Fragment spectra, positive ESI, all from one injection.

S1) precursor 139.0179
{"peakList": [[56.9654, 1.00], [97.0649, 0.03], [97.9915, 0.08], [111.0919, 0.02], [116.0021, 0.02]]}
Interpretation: Reads as calcium adduct ion (CaC4H7N2O+). A better scan would help confirm this. Estimated probability 0.90. Eluted at 443 s.

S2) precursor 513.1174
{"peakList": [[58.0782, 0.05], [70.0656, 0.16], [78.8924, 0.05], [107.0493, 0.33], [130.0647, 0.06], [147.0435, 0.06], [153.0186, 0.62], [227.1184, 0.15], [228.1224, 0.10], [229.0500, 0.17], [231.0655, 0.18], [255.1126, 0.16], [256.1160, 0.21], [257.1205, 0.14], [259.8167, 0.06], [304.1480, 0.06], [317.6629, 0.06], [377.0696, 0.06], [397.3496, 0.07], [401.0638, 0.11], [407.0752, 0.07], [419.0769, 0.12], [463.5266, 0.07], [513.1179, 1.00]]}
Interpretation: Fragments with one fitting formula: 130.0647 C9H8N+, 107.0493 C7H7O+, 70.0656 C4H8N+. Commonly read as 70.0656 (proline immonium), though other structures fit. No formula scored well. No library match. Eluted at 451 s.

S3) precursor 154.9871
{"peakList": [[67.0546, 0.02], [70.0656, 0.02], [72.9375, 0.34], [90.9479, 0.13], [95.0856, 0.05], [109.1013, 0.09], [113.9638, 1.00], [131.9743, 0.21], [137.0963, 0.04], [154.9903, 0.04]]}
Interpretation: Likely inorganic or metal-containing ion. Estimated probability 0.80. Eluted at 452 s.

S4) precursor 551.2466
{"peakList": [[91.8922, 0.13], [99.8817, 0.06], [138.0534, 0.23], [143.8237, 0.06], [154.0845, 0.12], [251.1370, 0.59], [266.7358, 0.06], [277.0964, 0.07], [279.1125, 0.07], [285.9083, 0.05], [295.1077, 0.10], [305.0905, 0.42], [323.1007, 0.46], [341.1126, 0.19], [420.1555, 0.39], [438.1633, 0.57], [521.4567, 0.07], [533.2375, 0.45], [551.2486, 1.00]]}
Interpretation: C27H36N4NaO7+; most likely C27H36N4O7 as [M+Na]+. No structure assigned. Estimated probability 0.85. Eluted at 453 s.
Annotated peaks: 551.2486: C27H36N4NaO7+ (precursor) | 533.2375: C27H34N4NaO6+ (loss of H2O) | 438.1633: C21H25N3NaO6+ | 323.1007: C16H16N2NaO4+ | 305.0905: C16H14N2NaO3+ | 295.1077: C17H15N2O3+ | 279.1125: C17H15N2O2+ | 251.1370: C11H20N2NaO3+ | 154.0845: C6H13NNaO2+ | 138.0534: C5H9NNaO2+

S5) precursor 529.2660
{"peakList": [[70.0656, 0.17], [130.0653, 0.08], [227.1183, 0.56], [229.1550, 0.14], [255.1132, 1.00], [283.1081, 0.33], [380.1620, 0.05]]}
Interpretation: C27H37N4O7+; most likely C27H36N4O7 as [M+H]+. No structure assigned. This ion alone may not settle the call. Estimated probability 0.80. Eluted at 454 s.
Annotated peaks: 380.1620: C21H22N3O4+ | 283.1081: C16H15N2O3+ | 255.1132: C15H15N2O2+ | 229.1550: C11H21N2O3+ | 227.1183: C14H15N2O+ | 130.0653: C9H8N+ | 70.0656: C4H8N+

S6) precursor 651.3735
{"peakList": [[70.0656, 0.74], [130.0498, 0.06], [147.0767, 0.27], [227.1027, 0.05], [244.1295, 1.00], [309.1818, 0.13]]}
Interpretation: Ion formula probably C31H51N6O9+. Estimated probability 0.77. Eluted at 460 s.
Annotated peaks: 244.1295: C10H18N3O4+ | 227.1027: C10H15N2O4+ | 147.0767: C5H11N2O3+ | 130.0498: C5H8NO3+ | 70.0656: C4H8N+

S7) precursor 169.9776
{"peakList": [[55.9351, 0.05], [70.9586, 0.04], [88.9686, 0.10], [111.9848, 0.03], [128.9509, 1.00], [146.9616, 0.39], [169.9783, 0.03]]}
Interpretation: Likely inorganic or metal-containing ion. Estimated probability 0.80. Eluted at 463 s.

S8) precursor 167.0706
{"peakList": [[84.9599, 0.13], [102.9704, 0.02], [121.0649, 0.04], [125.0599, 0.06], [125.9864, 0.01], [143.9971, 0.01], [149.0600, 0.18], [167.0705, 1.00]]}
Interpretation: Likely Paeonol, COc1ccc(C(C)=O)c(O)c1 (C9H10O3, [M+H]+). Likely class: Organooxygen compounds. Estimated probability 0.81. Eluted at 469 s.
Chance of each structure for C9H10O3 [M+H]+: 81% Paeonol, COc1ccc(C(C)=O)c(O)c1 | 5% 2'-Hydroxy-5'-methoxyacetophenone, COc1ccc(O)c(C(C)=O)c1 | 3% COc1cccc(O)c1C(C)=O | 11% something else
Annotated peaks: 167.0705: C9H11O3+ (precursor) | 149.0600: C9H9O2+ (loss of H2O) | 125.0599: C7H9O2+ (loss of C2H2O) | 121.0649: C8H9O+ (loss of CH2O2)

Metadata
Species: Bifidobacterium kashiwanohense
Instrument: Q Exactive
Preparation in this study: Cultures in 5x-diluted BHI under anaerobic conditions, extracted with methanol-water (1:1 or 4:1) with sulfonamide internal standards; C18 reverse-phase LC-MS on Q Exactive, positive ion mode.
Sample: extract: methanol-water (1:1); medium: diluted BHI (5x) with added chemical compounds; setting: anaerobic culture; method: C18 reverse phase, positive mode, Q Exactive; time: 120 h
Dataset: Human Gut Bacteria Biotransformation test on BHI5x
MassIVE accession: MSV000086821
